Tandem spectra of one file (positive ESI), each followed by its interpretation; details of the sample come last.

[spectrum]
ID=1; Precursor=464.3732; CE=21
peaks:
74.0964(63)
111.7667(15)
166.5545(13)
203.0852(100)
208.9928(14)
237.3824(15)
Tentative composition C28H50NO4+. It comes off at 0.7 min.

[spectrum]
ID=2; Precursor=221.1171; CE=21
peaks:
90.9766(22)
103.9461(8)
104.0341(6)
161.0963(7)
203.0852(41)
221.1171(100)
Tentative composition C13H17O3+. This scan alone may not settle the call. It comes off at 0.7 min.

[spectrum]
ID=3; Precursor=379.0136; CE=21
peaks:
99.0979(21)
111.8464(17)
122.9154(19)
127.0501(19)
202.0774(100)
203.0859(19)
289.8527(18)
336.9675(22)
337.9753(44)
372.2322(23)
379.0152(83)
Reads as inorganic or metal-containing ion. This scan alone may not settle the call. (p = 0.78). It comes off at 0.7 min.

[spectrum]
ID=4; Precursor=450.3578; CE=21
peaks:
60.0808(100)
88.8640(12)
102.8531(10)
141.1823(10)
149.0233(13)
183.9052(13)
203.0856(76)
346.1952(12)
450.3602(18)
Tentative composition C27H48NO4+. It comes off at 1.1 min.

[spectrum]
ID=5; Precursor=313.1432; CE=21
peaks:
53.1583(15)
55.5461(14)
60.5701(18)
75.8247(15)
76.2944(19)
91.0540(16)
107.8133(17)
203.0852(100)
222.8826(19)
Tentative composition C19H21O4+. Some main peaks are unassigned, so the spectrum may be mixed. It comes off at 1.1 min.

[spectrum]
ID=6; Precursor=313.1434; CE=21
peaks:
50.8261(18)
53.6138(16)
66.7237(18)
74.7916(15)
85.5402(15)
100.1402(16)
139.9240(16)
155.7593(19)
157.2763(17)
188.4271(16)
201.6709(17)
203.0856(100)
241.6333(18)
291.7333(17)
Tentative composition C19H21O4+. Some main peaks are unassigned, so the spectrum may be mixed. It comes off at 1.3 min.

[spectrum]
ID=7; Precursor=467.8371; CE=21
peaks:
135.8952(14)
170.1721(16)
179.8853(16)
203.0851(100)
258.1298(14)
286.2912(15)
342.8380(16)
Reads as inorganic or metal-containing ion. This scan alone may not settle the call. (p = 0.78). It comes off at 1.3 min.

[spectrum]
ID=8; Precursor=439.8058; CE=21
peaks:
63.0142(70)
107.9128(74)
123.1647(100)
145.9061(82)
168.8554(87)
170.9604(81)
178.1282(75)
Reads as inorganic or metal-containing ion. This scan alone may not settle the call. (p = 0.78). It comes off at 1.3 min.

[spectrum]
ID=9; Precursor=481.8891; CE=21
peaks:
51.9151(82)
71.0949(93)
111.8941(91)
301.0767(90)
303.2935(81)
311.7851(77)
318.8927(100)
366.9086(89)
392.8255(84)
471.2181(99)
Reads as inorganic or metal-containing ion. This scan alone may not settle the call. (p = 0.78). It comes off at 1.3 min.

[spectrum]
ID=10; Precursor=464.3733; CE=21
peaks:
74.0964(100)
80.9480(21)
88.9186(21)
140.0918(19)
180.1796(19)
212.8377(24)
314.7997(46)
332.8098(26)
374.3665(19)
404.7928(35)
Tentative composition C28H50NO4+. Some main peaks are unassigned, so the spectrum may be mixed. It comes off at 1.4 min.

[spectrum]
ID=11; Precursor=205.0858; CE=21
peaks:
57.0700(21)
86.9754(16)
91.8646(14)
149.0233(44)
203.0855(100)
Tentative composition C12H13O3+. It comes off at 1.4 min.

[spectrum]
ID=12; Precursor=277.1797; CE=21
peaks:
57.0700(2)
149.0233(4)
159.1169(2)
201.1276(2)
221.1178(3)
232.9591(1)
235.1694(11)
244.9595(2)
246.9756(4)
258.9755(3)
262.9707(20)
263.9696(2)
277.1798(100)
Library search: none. No confident formula. Mass differences fit C2H2O to 235.1694, C4H8 to 221.1178. It comes off at 1.9 min.

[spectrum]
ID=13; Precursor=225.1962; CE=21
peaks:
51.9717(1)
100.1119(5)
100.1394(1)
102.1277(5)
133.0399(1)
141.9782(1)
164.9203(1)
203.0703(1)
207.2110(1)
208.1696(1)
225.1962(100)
Tentatively Dicyclohexylurea, O=C(NC1CCCCC1)NC1CCCCC1 (C13H24N2O, [M+H]+). (p = 0.53). It comes off at 2.0 min.
Structure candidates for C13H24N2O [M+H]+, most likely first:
- Dicyclohexylurea, O=C(NC1CCCCC1)NC1CCCCC1 0.53
- none of these 0.47
Fragment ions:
- 100.1119 C6H14N+ (C7H11NO lost)
- 102.1277 C6H16N+ (C7H9NO lost)
- 208.1696 C13H22NO+ (NH3 lost)
- 225.1962 C13H25N2O+ precursor

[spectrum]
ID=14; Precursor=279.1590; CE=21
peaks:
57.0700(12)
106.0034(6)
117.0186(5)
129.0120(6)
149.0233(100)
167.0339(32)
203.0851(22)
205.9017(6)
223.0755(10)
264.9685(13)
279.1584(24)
Tentatively MEHP, CCCCC(CC)COC(=O)c1ccccc1C(=O)O (C16H22O4, [M+H]+). Class: Benzene and substituted derivatives. (p = 0.64). It comes off at 2.0 min.
Structure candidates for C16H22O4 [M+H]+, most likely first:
- MEHP, CCCCC(CC)COC(=O)c1ccccc1C(=O)O 0.64
- Octyl hydrogen phthalate, CCCCCCCCOC(=O)c1ccccc1C(=O)O 0.04
- none of these 0.32
Fragment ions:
- 57.0700 C4H9+
- 117.0186 C4H5O4+ (C12H18 lost)
- 149.0233 C8H5O3+ (C8H18O lost)
- 167.0339 C8H7O4+ (C8H16 lost)
- 279.1584 C16H23O4+ precursor

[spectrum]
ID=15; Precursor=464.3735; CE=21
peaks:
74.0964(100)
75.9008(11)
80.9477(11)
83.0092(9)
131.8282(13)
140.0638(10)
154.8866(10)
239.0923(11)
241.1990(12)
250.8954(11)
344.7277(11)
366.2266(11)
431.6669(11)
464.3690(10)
Tentative composition C28H50NO4+. This scan alone may not settle the call. It comes off at 2.0 min.

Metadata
Organism or sample type: Homo sapiens; human cytomegalovirus
Mass spectrometer: Thermo Orbitrap Exploris 240
Study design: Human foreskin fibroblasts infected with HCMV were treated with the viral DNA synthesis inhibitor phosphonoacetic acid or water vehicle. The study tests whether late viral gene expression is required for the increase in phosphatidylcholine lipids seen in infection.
Dose: 100 ug/mL
Treatment: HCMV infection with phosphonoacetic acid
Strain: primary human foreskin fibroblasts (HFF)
Method: positive mode, reversed phase C18
Material: cultured primary fibroblast cells
Time: 72 hours post infection
Title: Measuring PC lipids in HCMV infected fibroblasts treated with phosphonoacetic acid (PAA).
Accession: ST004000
